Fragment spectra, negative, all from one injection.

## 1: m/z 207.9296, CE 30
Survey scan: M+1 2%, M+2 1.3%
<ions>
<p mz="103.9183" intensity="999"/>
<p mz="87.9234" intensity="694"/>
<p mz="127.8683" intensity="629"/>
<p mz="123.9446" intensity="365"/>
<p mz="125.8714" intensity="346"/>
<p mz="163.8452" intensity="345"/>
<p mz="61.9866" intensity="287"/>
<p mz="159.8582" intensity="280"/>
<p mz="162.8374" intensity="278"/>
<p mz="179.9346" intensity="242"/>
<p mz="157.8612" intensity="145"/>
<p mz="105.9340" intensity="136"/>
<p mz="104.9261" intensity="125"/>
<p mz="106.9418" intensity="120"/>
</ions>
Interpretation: Likely inorganic or metal-containing ion. RT = 38 s

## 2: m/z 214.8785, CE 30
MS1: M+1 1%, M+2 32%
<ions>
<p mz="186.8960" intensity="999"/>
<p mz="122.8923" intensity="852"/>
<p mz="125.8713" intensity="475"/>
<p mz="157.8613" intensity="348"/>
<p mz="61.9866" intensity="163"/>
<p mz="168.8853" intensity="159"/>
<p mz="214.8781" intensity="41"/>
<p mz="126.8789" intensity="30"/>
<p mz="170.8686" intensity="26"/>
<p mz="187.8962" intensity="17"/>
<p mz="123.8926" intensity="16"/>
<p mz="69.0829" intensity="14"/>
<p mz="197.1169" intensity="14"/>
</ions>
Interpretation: Likely inorganic or metal-containing ion. RT = 38 s

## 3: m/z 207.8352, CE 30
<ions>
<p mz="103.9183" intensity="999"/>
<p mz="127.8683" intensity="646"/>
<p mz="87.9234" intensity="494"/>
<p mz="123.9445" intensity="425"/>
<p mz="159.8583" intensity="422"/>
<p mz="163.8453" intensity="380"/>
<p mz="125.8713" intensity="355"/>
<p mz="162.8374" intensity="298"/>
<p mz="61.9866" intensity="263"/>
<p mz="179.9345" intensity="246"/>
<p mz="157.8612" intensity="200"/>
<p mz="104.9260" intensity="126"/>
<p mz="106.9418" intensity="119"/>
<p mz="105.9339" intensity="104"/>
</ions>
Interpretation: Likely inorganic or metal-containing ion. The spectrum may be mixed. RT = 38 s

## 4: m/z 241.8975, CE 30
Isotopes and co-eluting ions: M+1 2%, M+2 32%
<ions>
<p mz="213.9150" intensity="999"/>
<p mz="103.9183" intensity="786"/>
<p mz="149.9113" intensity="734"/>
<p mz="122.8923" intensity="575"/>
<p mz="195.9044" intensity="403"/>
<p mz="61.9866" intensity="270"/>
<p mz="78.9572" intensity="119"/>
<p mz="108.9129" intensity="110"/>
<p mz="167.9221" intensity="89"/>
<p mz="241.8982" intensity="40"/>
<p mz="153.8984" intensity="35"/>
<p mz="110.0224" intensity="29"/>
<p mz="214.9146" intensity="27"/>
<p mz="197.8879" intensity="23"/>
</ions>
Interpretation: Likely inorganic or metal-containing ion. RT = 39 s

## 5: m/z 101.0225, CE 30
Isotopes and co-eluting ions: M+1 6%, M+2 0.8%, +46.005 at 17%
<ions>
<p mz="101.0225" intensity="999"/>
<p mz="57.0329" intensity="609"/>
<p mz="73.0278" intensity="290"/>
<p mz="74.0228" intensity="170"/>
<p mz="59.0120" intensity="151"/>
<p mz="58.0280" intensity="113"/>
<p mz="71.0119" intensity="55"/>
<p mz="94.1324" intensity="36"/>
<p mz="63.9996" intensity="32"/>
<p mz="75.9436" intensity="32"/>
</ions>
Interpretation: Neutral losses: CO to 73.0278, C2H2O to 59.0120, CO2 to 57.0329. RT = 39 s

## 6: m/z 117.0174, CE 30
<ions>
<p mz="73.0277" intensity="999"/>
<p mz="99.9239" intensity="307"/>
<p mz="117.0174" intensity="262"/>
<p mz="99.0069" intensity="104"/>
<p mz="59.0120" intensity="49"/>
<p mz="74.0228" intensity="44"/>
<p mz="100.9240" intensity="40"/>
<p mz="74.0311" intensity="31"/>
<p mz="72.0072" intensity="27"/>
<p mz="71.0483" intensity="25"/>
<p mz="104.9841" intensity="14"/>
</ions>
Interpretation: Neutral losses: CO2 to 73.0277. The spectrum may be mixed. RT = 40 s

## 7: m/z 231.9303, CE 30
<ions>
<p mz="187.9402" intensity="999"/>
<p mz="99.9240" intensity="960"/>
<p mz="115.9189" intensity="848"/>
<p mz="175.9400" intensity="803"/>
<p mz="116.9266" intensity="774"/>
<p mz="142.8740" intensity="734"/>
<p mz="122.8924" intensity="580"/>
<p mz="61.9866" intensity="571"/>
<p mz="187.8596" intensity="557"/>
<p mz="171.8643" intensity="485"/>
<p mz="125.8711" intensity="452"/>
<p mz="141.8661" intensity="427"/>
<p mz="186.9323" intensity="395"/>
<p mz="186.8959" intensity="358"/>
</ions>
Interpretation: Likely inorganic or metal-containing ion. RT = 40 s

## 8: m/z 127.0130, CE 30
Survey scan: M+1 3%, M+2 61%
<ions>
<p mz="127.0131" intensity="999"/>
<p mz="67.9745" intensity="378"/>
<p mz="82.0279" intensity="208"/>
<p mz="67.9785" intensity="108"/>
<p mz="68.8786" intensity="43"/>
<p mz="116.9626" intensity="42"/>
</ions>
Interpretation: Likely inorganic or metal-containing ion. RT = 40 s

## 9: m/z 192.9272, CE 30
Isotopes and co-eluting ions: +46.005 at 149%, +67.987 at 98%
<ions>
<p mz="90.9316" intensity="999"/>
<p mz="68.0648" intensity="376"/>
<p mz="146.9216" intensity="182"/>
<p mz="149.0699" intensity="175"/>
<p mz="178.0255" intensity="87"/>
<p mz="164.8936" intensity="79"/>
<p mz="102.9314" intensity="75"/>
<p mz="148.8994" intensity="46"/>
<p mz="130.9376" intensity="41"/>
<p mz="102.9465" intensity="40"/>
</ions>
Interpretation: Likely inorganic or metal-containing ion. RT = 42 s

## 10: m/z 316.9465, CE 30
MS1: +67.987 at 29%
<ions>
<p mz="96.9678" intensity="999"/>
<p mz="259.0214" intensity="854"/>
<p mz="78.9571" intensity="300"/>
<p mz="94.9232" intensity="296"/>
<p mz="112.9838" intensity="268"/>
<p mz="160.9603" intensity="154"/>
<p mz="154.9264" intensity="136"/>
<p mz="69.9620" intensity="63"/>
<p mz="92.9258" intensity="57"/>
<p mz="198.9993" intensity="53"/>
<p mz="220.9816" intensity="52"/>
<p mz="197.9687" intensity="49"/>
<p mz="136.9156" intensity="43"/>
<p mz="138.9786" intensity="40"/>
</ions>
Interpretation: Likely inorganic or metal-containing ion. RT = 48 s

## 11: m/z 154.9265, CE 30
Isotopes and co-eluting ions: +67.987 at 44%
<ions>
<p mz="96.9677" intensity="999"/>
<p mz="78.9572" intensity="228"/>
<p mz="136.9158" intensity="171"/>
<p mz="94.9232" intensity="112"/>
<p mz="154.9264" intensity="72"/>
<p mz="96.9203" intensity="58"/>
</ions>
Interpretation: Likely inorganic or metal-containing ion. RT = 48 s

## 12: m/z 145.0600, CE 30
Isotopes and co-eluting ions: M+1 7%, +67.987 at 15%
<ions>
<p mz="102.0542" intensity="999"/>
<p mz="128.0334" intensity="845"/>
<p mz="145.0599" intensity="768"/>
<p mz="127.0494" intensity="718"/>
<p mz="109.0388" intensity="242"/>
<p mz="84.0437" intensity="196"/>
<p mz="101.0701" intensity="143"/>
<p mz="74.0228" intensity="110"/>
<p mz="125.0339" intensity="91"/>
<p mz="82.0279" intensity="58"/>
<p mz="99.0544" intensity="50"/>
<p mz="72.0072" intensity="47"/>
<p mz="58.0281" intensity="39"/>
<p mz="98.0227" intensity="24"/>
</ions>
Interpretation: Neutral losses: NH3 to 128.0334, H2O to 127.0494, 2 H2O to 109.0388, HNCO to 102.0542. RT = 52 s

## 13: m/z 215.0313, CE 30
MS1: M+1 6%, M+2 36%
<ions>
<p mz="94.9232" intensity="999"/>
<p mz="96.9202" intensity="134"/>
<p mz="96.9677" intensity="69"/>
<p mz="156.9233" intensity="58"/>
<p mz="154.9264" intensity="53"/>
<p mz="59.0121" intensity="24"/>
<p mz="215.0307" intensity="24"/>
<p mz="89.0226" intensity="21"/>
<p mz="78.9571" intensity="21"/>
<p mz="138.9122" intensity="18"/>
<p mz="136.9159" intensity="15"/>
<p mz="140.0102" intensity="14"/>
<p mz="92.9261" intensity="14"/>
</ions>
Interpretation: Likely inorganic or metal-containing ion. RT = 52 s

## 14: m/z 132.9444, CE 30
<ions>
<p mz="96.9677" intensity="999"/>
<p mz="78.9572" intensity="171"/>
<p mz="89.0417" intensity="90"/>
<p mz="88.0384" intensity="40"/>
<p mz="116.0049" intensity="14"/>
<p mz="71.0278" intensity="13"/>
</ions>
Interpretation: Likely inorganic or metal-containing ion. RT = 54 s

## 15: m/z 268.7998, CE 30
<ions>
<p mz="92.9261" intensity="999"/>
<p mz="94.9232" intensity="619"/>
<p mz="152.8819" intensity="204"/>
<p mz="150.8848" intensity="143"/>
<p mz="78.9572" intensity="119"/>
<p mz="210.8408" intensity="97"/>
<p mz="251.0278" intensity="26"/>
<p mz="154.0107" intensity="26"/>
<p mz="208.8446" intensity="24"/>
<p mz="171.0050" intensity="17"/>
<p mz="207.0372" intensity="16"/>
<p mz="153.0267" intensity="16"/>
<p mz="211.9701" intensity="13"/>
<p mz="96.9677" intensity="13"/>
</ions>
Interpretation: Likely inorganic or metal-containing ion. RT = 55 s

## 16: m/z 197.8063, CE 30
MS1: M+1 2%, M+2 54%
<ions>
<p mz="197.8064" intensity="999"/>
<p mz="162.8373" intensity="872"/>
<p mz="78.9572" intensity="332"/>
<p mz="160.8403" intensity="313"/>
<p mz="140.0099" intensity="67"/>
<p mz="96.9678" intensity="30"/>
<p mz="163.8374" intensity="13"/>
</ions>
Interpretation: Likely inorganic or metal-containing ion. A better scan would help confirm this. RT = 55 s

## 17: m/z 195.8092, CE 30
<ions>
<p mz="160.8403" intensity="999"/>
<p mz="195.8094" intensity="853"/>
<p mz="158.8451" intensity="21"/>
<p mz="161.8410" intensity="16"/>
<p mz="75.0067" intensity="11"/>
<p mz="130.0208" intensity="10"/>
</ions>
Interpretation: Likely inorganic or metal-containing ion. The spectrum may be mixed. RT = 56 s

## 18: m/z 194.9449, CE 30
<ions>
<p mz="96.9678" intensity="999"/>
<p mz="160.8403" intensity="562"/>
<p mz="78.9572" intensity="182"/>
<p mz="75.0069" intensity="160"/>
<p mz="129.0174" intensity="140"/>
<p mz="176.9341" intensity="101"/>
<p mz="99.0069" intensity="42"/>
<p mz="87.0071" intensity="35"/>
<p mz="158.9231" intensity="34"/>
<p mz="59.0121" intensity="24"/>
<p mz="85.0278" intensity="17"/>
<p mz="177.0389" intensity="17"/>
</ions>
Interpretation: Reads as salt cluster ion (C2H5O6PK-). The spectrum may be mixed. RT = 56 s

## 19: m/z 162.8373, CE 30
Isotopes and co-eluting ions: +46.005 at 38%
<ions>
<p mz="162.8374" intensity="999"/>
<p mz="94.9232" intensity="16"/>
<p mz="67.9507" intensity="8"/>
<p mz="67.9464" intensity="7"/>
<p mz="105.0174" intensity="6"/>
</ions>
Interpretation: Likely inorganic or metal-containing ion. RT = 57 s

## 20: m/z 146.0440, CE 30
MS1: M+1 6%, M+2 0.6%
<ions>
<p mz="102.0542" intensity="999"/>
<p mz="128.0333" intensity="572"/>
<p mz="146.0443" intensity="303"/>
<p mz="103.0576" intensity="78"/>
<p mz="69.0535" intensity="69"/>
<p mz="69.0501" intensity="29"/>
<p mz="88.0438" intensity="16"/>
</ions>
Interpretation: Neutral losses: H2O to 128.0333, CO2 to 102.0542. RT = 58 s

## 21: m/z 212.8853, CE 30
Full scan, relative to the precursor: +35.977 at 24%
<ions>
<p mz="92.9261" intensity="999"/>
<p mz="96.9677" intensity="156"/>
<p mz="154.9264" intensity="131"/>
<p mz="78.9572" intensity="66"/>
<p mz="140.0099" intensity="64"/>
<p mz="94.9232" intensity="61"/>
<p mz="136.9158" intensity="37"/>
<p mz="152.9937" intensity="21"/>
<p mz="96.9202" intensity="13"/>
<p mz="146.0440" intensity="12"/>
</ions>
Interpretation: Likely inorganic or metal-containing ion. RT = 58 s

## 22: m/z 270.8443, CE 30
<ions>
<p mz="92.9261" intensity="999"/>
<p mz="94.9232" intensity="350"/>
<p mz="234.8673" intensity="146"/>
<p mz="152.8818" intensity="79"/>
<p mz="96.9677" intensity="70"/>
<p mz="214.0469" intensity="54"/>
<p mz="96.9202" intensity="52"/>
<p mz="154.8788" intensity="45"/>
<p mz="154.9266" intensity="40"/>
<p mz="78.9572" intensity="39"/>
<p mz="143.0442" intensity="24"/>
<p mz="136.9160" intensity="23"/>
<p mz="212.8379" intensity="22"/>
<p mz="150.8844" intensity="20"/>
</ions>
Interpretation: Likely inorganic or metal-containing ion. RT = 58 s

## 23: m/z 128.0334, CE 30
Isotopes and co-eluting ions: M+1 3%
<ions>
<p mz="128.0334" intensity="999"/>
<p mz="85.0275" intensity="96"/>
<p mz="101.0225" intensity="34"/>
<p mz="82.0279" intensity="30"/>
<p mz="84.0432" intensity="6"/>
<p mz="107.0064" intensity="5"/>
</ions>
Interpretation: Neutral losses: HCN to 101.0225, HNCO to 85.0275, CH2O2 to 82.0279. RT = 59 s

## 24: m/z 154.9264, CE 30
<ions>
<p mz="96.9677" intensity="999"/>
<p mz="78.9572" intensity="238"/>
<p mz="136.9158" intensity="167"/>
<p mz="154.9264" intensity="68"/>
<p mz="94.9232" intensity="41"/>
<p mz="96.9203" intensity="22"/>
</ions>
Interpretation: Likely inorganic or metal-containing ion. RT = 61 s

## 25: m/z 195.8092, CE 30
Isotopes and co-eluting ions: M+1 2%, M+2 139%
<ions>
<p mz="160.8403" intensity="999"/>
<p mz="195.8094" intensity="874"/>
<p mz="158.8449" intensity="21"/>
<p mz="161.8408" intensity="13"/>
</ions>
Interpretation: Likely inorganic or metal-containing ion. RT = 61 s

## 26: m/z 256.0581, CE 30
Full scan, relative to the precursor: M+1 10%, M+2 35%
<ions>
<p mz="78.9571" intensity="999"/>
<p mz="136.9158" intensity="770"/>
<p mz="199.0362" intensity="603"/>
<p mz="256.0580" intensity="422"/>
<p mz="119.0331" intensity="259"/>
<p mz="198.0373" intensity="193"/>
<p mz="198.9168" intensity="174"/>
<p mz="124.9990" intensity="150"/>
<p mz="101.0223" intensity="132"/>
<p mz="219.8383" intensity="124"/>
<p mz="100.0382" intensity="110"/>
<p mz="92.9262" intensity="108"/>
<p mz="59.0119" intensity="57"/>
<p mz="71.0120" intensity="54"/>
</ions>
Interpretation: Composition C8H15ClNO6-; not identified further. A better scan would help confirm this. Some main peaks are unassigned, so the spectrum may be mixed. RT = 61 s

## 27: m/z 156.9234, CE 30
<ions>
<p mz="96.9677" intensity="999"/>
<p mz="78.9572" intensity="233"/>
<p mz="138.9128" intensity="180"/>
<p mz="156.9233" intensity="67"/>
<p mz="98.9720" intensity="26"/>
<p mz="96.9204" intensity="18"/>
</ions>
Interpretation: Likely inorganic or metal-containing ion. RT = 62 s

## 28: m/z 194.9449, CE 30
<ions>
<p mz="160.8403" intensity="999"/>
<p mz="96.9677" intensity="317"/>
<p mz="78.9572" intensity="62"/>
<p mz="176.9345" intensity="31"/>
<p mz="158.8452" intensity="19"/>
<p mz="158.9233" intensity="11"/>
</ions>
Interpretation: Likely inorganic or metal-containing ion. RT = 62 s

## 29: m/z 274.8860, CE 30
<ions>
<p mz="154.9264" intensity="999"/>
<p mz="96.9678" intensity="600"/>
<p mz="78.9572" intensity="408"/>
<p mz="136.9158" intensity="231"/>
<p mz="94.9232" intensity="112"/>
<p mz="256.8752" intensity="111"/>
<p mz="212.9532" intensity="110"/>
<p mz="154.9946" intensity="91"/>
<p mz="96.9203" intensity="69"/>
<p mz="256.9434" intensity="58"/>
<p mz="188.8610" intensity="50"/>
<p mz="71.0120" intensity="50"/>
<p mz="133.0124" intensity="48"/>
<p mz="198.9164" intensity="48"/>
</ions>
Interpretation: Likely inorganic or metal-containing ion. RT = 62 s

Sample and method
Organism: Homo sapiens
Treatment: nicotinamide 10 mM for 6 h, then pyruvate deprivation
Time: 72 h pyruvate deprivation
Strain: RKO
Method: negative mode, HSS T3 reversed phase
Genotype: wild type (negative control shRNA)
Material: colorectal cancer cells
Project: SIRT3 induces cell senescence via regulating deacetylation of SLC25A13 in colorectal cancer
